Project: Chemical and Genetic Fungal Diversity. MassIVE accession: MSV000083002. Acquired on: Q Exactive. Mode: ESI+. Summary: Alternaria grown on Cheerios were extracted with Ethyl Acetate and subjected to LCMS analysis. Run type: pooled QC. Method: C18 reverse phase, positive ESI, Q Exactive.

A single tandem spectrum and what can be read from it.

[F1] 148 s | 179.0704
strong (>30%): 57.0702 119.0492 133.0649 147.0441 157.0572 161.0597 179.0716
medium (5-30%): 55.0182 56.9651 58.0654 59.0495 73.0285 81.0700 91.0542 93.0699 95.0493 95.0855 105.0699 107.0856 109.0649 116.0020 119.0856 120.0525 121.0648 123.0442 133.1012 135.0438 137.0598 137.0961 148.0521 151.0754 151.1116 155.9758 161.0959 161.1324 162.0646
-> Likely Coniferyl aldehyde, COc1cc(C=CC=O)ccc1O or a close isomer (C10H10O3, [M+H]+).
Peak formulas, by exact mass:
m/z 179.0716 precursor
m/z 161.0597 C10H9O2+
m/z 151.0754 C9H11O2+
m/z 148.0521 C9H8O2+•
m/z 147.0441 C9H7O2+
m/z 137.0598 C8H9O2+
m/z 135.0438 C8H7O2+
m/z 133.0649 C9H9O+
m/z 123.0442 C7H7O2+
m/z 121.0648 C8H9O+
m/z 119.0492 C8H7O+
m/z 109.0649 C7H9O+
m/z 107.0856 C8H11+
m/z 105.0699 C8H9+
m/z 95.0855 C7H11+
m/z 95.0493 C6H7O+
m/z 93.0699 C7H9+
m/z 91.0542 C7H7+
m/z 81.0700 C6H9+
m/z 73.0285 C3H5O2+
m/z 59.0495 C3H7O+
m/z 55.0182 C3H3O+
Possible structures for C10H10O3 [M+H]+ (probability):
Coniferyl aldehyde, COc1cc(C=CC=O)ccc1O: 0.44
3-(3-hydroxy-4-methoxyphenyl)prop-2-enal, COc1ccc(C=CC=O)cc1O: 0.13
3-methoxy-3,4-dihydrochromen-2-one, COC1Cc2ccccc2OC1=O: 0.05
1-methoxy-1,4-dihydroisochromen-3-one, COC1OC(=O)Cc2ccccc21: 0.04
3-(2-hydroxy-3-methoxyphenyl)prop-2-enal, COc1cccc(C=CC=O)c1O: 0.03
not listed: 0.31
